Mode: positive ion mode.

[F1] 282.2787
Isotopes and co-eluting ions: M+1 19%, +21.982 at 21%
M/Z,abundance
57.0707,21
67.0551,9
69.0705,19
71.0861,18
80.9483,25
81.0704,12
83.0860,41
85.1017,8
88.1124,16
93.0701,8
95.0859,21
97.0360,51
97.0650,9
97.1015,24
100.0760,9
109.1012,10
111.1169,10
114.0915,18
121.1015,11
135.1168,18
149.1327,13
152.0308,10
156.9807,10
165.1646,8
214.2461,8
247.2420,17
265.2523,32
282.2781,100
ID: Neutral losses: NH3 to 265.2523, H2O + NH3 to 247.2420. By mass alone: 165.1646 C12H21+, 114.0915 C6H12NO+, 111.1169 C8H15+, 109.1012 C8H13+, 100.0760 C5H10NO+, 97.1015 C7H13+, 97.0650 C6H9O+, 95.0859 C7H11+, 88.1124 C5H14N+, 85.1017 C6H13+, 83.0860 C6H11+, 81.0704 C6H9+, 71.0861 C5H11+, 69.0705 C5H9+. Formula: undetermined. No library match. Retention time: 18.7 min. Energy setting: 30.

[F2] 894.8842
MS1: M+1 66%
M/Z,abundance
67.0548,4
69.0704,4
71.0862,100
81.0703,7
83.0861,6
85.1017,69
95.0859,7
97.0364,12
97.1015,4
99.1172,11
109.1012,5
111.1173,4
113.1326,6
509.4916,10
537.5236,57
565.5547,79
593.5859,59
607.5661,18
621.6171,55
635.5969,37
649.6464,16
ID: Ion formula probably C57H116NO5+. Retention time: 18.7 min. Energy setting: 30.

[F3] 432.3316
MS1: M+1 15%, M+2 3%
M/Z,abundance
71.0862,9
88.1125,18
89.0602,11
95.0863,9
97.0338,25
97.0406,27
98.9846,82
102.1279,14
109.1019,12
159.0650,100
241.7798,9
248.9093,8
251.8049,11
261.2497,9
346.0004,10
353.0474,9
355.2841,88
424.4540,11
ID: Ion formula probably C23H46NO6+. Retention time: 19.1 min. Energy setting: 30.
Peak assignments: m/z 71.0862 C5H11+; m/z 95.0863 C7H11+; m/z 109.1019 C8H13+; m/z 159.0650 C7H11O4+; m/z 355.2841 C21H39O4+ (C2H7NO2 lost)

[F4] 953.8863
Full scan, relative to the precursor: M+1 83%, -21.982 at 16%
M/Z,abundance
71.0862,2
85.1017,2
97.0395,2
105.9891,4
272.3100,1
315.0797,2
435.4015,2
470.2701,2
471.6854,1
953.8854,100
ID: Ion formula probably C61H118NaO5+. This ion alone may not settle the call. Retention time: 19.4 min. Energy setting: 30.

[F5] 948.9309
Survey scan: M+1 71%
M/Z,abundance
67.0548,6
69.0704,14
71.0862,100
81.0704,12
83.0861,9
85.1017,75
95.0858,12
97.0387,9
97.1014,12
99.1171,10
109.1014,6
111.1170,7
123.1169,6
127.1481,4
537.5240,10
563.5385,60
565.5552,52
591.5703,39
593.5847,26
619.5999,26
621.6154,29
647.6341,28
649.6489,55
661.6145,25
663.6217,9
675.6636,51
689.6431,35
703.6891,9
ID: Ion formula probably C61H122NO5+. Retention time: 19.5 min. Energy setting: 30.

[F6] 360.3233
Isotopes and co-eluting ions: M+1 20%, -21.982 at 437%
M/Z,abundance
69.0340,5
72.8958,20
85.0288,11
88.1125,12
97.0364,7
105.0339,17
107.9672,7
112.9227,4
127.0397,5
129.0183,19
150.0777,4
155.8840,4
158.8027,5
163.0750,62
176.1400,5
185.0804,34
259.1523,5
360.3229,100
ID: Composition C22H43NNaO+; not identified further. This ion alone may not settle the call. Retention time: 19.8 min. Energy setting: 30.

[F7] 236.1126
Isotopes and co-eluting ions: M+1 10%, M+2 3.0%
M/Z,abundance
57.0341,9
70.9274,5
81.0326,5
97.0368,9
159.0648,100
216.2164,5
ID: Tentatively triacetin, CC(=O)OCC(COC(C)=O)OC(C)=O or a related isomer (C9H14O6, [M+NH4]+). Estimated probability 0.66. Retention time: 19.8 min. Energy setting: 30.
Peak assignments: m/z 57.0341 C3H5O+ (C6H13NO5 lost); m/z 159.0648 C7H11O4+ (C2H7NO2 lost)
Ranked candidates for C9H14O6 [M+NH4]+: triacetin, CC(=O)OCC(COC(C)=O)OC(C)=O, p=0.48; other, p=0.52

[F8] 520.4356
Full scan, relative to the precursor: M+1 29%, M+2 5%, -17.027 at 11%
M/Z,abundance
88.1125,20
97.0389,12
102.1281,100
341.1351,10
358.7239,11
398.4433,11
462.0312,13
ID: Formula candidates: C32H58NO4+, score 0.64. If C32H58NO4+: peaks explained: 102.1281 C6H16N+, 88.1125 C5H14N+. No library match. Retention time: 20.5 min. Energy setting: 30.

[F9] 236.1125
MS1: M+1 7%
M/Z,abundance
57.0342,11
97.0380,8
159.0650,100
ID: Tentatively triacetin, CC(=O)OCC(COC(C)=O)OC(C)=O or a related isomer (C9H14O6, [M+NH4]+). Estimated probability 0.57. Retention time: 20.6 min. Energy setting: 30.
Peak assignments: m/z 57.0342 C3H5O+ (C6H13NO5 lost); m/z 159.0650 C7H11O4+ (C2H7NO2 lost)
Ranked candidates for C9H14O6 [M+NH4]+: triacetin, CC(=O)OCC(COC(C)=O)OC(C)=O, p=0.44; other, p=0.56

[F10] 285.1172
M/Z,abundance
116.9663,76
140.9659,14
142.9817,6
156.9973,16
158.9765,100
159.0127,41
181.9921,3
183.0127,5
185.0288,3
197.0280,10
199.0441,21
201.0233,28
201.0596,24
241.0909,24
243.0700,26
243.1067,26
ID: Formula: undetermined. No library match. The spectrum may be mixed. Retention time: 20.9 min. Energy setting: 30.

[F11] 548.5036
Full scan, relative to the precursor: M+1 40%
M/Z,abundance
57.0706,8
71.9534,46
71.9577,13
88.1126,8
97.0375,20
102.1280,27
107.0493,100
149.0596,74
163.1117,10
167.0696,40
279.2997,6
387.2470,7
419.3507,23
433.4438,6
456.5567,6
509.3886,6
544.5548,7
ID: Ion formula probably C35H66NO3+. The call may need more than this one scan. Estimated probability 0.67. Retention time: 21.1 min. Energy setting: 30.
Peak assignments: m/z 57.0706 C4H9+; m/z 107.0493 C7H7O+; m/z 149.0596 C9H9O2+; m/z 163.1117 C11H15O+

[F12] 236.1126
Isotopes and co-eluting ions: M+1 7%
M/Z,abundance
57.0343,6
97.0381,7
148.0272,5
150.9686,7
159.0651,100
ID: Tentatively triacetin, CC(=O)OCC(COC(C)=O)OC(C)=O or a related isomer (C9H14O6, [M+NH4]+). Estimated probability 0.54. Retention time: 21.1 min. Energy setting: 30.
Peak assignments: m/z 57.0343 C3H5O+ (C6H13NO5 lost); m/z 159.0651 C7H11O4+ (C2H7NO2 lost)
Ranked candidates for C9H14O6 [M+NH4]+: triacetin, CC(=O)OCC(COC(C)=O)OC(C)=O, p=0.38; other, p=0.62

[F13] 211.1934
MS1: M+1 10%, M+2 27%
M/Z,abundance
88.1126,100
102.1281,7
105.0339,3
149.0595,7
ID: By mass alone: 102.1281 C6H16N+, 88.1126 C5H14N+. Formula: undetermined. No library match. Retention time: 21.2 min. Energy setting: 30.

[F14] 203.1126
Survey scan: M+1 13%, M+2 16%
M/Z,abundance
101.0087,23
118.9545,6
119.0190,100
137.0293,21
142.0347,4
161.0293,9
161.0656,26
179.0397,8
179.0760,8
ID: Likely magnesium adduct ion: MgC8H19O4+. Estimated probability 0.80. Retention time: 21.5 min. Energy setting: 30.

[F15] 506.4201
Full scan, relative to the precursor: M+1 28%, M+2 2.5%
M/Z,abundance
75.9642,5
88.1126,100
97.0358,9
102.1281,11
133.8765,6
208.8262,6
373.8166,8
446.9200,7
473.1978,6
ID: Formula candidates: C31H56NO4+, score 0.83. If C31H56NO4+: fragments: 102.1281 C6H16N+, 88.1126 C5H14N+. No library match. Retention time: 21.5 min. Energy setting: 30.

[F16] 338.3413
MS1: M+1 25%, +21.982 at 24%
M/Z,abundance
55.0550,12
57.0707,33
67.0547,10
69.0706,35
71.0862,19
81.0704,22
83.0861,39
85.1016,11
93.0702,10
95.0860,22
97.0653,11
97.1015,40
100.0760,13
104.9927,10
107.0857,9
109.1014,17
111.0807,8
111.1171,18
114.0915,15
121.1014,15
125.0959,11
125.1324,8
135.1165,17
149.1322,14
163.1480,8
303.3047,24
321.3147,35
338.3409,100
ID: C22H44NO+; most likely C22H43NO as [M+H]+. No structure assigned. Class: Fatty Acyls. Estimated probability 0.95. Retention time: 21.8 min. Energy setting: 30.
Peak assignments: m/z 55.0550 C4H7+; m/z 57.0707 C4H9+; m/z 67.0547 C5H7+; m/z 69.0706 C5H9+; m/z 71.0862 C5H11+; m/z 81.0704 C6H9+; m/z 83.0861 C6H11+; m/z 85.1016 C6H13+; m/z 93.0702 C7H9+; m/z 95.0860 C7H11+; m/z 97.0653 C6H9O+; m/z 97.1015 C7H13+; m/z 100.0760 C5H10NO+; m/z 107.0857 C8H11+; m/z 109.1014 C8H13+; m/z 111.0807 C7H11O+; m/z 111.1171 C8H15+; m/z 114.0915 C6H12NO+; m/z 121.1014 C9H13+; m/z 125.0959 C8H13O+; m/z 125.1324 C9H17+; m/z 135.1165 C10H15+; m/z 149.1322 C11H17+ (C11H27NO lost); m/z 163.1480 C12H19+ (C10H25NO lost); m/z 303.3047 C22H39+ (H2O + NH3 lost); m/z 338.3409 C22H44NO+ precursor

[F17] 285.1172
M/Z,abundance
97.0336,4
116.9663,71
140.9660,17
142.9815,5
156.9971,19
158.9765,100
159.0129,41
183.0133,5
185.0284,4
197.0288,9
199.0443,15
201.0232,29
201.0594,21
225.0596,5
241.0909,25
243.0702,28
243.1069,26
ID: Formula: undetermined. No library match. The spectrum may be mixed. Retention time: 21.8 min. Energy setting: 30.

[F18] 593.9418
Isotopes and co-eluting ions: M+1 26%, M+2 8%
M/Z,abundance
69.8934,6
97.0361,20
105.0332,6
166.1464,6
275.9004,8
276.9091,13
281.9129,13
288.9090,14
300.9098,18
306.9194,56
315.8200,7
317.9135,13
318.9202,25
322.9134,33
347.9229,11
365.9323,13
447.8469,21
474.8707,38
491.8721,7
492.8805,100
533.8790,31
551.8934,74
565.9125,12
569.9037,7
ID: Likely inorganic or metal-containing ion. Estimated probability 0.80. Retention time: 21.9 min. Energy setting: 30.

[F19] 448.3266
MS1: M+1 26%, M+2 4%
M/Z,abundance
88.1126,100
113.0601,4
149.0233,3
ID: By mass alone: 88.1126 C5H14N+. Formula candidates: C23H46NO7+, score 0.88. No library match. Retention time: 21.9 min. Energy setting: 30.

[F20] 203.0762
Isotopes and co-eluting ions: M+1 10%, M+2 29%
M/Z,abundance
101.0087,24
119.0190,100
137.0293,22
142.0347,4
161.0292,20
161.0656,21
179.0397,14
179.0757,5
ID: Likely magnesium adduct ion: MgC7H15O5+. Estimated probability 0.66. Retention time: 24.0 min. Energy setting: 30.

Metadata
Species: Mus musculus
Instrument: Thermo Q Exactive Plus Orbitrap
Sample metadata: method: positive ionization, reversed phase lipidomics; time: 48 hours after transfection; strain: N2A Piezo1 knockout cell line; material: Neuro2A cells; chromatography: Reversed phase; Agilent InfinityLab Poroshell 120 EC-C18 (100 x 3mm,2.7um)
Dataset: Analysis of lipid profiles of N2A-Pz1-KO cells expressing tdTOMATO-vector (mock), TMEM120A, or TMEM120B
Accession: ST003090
